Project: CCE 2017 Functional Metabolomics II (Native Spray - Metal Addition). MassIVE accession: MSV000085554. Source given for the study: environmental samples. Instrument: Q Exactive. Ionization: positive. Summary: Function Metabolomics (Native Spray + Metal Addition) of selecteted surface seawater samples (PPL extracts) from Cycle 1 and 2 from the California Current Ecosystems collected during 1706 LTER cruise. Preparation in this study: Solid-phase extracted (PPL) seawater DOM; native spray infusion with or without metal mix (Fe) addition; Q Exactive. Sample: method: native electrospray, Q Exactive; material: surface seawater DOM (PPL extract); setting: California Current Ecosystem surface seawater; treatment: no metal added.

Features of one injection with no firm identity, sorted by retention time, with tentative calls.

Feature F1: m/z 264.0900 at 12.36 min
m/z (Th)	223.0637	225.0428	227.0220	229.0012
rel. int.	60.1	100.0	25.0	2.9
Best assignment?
Reads as siloxane background ion. (p = 0.95)

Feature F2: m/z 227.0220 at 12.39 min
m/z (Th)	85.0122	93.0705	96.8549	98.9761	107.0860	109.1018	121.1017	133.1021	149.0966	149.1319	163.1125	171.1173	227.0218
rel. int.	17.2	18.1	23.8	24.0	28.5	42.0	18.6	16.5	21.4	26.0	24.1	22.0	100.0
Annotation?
Reads as inorganic or metal-containing ion. This scan alone may not settle the call. (p = 0.78)

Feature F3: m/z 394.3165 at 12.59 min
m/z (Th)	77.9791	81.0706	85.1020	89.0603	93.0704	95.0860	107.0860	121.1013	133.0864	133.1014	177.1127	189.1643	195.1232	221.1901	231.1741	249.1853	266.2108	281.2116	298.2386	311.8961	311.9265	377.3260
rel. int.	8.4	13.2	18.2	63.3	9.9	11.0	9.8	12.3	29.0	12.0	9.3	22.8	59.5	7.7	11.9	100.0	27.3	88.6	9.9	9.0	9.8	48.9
ion	-	C6H9+	C6H13+	C4H9O2+	C7H9+	C7H11+	C8H11+	C9H13+	C6H13O3+	C10H13+	C8H17O4+	C14H21+	C8H19O5+	-	-	-	-	C17H29O3+	C17H32NO3+ (loss of C3H12O3)	-	-	-
What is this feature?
Tentative composition C20H44NO6+. May be an in-source fragment. (p = 0.75)

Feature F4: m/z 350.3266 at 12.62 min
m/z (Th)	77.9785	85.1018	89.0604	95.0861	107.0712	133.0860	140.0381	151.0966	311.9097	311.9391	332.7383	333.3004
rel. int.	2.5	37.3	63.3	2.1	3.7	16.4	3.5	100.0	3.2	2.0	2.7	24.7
ion	-	C6H13+	-	-	-	-	-	C6H15O4+	-	-	-	C19H41O4+ (loss of NH3)
Identity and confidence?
[M+NH4]+ of C19H40O4; a weak lead is 2-[2-(2-tridecoxyethoxy)ethoxy]ethanol, CCCCCCCCCCCCCOCCOCCOCCO or something close to it. (p = 0.57).
Structure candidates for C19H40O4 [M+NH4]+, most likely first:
  2-[2-(2-tridecoxyethoxy)ethoxy]ethanol, CCCCCCCCCCCCCOCCOCCOCCO (0.57)
  something else (0.43)

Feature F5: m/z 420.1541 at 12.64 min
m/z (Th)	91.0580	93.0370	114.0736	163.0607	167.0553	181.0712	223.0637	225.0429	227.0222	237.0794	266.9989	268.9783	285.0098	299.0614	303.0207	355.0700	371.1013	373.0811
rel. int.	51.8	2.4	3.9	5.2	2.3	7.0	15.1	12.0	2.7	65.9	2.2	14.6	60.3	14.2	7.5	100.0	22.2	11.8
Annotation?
Reads as siloxane background ion. (p = 0.95)

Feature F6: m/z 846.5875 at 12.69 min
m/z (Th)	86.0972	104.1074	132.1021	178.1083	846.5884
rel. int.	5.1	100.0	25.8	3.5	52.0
ion	C5H12N+	C5H14NO+	C6H14NO2+	-	precursor
What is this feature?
Tentative composition C52H80NO8+.

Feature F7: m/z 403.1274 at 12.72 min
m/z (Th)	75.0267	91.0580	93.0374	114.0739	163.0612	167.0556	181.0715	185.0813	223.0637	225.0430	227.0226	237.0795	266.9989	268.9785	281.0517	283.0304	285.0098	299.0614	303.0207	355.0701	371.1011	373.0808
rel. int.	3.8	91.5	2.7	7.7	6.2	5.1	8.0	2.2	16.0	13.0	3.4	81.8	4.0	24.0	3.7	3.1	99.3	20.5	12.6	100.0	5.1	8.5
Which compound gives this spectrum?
Reads as siloxane background ion. (p = 0.95)

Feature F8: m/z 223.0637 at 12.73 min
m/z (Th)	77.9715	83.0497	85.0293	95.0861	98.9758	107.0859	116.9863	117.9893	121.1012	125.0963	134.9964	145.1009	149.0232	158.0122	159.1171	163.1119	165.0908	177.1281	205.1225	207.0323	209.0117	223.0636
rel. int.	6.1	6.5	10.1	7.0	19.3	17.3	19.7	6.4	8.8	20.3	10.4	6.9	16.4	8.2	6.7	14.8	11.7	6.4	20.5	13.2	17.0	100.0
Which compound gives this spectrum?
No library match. No formula scored well. Fragments with one fitting formula: 125.0963 C8H13O+, 107.0859 C8H11+, 95.0861 C7H11+, 85.0293 C4H5O2+, 83.0497 C5H7O+.

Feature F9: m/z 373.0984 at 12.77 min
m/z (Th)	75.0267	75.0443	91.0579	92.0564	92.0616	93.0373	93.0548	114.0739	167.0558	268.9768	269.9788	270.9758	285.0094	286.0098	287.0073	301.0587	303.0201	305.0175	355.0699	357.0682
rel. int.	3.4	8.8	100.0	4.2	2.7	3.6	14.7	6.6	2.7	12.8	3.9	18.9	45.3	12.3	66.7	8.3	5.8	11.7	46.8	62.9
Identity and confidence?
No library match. No formula scored well. Fragments with one fitting formula: 93.0548 C3H9O3+, 75.0443 C3H7O2+.

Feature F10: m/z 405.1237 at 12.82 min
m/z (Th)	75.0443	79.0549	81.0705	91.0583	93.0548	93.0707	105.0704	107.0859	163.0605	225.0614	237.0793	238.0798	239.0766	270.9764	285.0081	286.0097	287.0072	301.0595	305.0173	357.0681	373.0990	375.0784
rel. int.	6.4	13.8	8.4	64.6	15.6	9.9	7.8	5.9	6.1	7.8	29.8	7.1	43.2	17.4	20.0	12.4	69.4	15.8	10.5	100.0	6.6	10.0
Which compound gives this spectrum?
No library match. No formula scored well. Fragments with one fitting formula: 107.0859 C8H11+, 105.0704 C8H9+, 93.0707 C7H9+, 93.0548 C3H9O3+, 81.0705 C6H9+, 79.0549 C6H7+, 75.0443 C3H7O2+.

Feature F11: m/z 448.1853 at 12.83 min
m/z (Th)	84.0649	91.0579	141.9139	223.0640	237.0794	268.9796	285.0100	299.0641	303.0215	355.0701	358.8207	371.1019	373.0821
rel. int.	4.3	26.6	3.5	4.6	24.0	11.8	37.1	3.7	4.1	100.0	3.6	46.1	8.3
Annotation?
Reads as siloxane background ion. (p = 0.95)

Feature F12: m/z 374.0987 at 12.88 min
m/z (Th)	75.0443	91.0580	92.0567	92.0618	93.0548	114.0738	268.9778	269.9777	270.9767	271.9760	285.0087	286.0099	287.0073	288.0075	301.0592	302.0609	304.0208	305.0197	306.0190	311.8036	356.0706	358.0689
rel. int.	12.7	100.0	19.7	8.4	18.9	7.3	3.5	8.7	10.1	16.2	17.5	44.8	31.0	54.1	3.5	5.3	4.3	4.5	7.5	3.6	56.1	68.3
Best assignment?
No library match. No formula scored well. Fragments with one fitting formula: 93.0548 C3H9O3+, 75.0443 C3H7O2+.

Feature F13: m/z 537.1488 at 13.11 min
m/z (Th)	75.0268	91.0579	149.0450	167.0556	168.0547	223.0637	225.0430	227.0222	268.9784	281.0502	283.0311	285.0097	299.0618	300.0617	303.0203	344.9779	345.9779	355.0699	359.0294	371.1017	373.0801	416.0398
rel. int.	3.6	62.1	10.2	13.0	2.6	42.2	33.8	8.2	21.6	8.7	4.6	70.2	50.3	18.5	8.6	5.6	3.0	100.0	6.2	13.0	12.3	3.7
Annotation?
Reads as siloxane background ion. (p = 0.95)

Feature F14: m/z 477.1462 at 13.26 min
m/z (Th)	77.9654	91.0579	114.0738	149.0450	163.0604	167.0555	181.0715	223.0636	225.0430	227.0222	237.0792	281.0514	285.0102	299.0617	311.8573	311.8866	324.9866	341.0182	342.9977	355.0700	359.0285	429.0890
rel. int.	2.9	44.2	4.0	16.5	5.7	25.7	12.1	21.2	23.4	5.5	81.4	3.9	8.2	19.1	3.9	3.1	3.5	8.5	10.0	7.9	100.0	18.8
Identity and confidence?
Reads as siloxane background ion. (p = 0.95)

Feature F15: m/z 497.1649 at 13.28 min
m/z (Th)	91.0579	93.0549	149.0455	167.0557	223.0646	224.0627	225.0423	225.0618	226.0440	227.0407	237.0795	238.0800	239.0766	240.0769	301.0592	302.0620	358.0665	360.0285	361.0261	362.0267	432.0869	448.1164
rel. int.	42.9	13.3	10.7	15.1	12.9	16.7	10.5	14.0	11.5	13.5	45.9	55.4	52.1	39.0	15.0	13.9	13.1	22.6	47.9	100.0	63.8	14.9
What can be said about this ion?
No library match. No formula scored well. Fragments with one fitting formula: 93.0549 C3H9O3+.

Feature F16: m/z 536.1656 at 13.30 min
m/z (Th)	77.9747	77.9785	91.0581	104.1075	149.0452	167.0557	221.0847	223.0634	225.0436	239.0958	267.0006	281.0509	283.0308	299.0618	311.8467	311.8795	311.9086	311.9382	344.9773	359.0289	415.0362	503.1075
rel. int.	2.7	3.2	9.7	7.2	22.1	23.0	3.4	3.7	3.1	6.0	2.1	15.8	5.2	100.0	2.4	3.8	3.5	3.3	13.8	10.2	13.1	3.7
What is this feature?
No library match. No formula scored well. Fragments with one fitting formula: 149.0452 C5H9O5+, 104.1075 C5H14NO+.

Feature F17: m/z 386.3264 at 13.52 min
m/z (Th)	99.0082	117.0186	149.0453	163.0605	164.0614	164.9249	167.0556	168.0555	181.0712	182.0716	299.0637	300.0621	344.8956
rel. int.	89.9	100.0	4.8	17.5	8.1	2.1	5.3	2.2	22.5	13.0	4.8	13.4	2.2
ion	C4H3O3+	C4H5O4+	-	-	-	-	-	-	-	-	-	-	-
What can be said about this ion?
[M+NH4]+ of C22H40O4; a weak lead is Octadecyl fumarate, CCCCCCCCCCCCCCCCCCOC(=O)C=CC(=O)O or something close to it. (p = 0.56).
Structure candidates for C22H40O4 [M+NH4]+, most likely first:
  Octadecyl fumarate, CCCCCCCCCCCCCCCCCCOC(=O)C=CC(=O)O (0.56)
  dinonyl (Z)-but-2-enedioate, CCCCCCCCCOC(=O)C=CC(=O)OCCCCCCCCC (0.05)
  bis(7-methyloctyl) (Z)-but-2-enedioate, CC(C)CCCCCCOC(=O)C=CC(=O)OCCCCCCC(C)C (0.04)
  something else (0.35)

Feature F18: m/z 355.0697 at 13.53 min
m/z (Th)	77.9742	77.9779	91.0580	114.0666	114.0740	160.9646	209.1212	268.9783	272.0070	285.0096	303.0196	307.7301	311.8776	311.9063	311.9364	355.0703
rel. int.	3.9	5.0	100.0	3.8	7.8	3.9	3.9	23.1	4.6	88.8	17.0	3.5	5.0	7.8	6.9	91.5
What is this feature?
Reads as siloxane background ion. (p = 0.95)

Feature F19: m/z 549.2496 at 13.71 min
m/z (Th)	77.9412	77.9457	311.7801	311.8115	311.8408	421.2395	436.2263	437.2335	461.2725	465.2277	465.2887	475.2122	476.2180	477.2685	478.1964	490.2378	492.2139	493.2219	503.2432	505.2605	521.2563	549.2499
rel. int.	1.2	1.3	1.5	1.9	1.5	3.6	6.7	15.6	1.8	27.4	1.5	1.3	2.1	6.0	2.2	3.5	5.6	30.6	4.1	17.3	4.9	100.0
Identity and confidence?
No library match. Formula candidates: C32H37O8+ 0.55. Under C32H37O8+: assigned ions: 521.2563 C31H37O7+, 505.2605 C31H37O6+, 503.2432 C31H35O6+, 493.2219 C29H33O7+, 475.2122 C29H31O6+, 465.2277 C28H33O6+, 437.2335 C27H33O5+, 421.2395 C27H33O4+. Losses from the precursor: CO to 521.2563, CO2 to 505.2605.

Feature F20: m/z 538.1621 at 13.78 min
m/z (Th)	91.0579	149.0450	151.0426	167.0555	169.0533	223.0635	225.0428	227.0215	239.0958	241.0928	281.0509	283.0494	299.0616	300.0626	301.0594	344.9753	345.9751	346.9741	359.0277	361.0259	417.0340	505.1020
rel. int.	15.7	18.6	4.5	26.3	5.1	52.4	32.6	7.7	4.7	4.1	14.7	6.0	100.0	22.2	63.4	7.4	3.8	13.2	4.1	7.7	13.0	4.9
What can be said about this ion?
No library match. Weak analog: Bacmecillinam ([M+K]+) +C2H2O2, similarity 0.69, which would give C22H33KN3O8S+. No formula scored well. Fragments with one fitting formula: 149.0450 C5H9O5+.

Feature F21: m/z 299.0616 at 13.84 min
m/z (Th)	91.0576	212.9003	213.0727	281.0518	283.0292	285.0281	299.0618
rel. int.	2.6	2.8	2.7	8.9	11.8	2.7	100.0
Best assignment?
Reads as metal adduct ion. (p = 0.75)

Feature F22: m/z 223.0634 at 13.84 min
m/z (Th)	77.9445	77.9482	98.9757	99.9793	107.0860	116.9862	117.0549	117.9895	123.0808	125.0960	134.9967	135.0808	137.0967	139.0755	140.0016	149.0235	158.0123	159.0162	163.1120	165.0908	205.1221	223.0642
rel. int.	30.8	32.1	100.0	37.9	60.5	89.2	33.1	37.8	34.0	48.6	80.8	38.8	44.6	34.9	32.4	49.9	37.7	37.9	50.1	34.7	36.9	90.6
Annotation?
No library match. No formula scored well. Fragments with one fitting formula: 135.0808 C9H11O+, 117.0549 C5H9O3+, 107.0860 C8H11+.
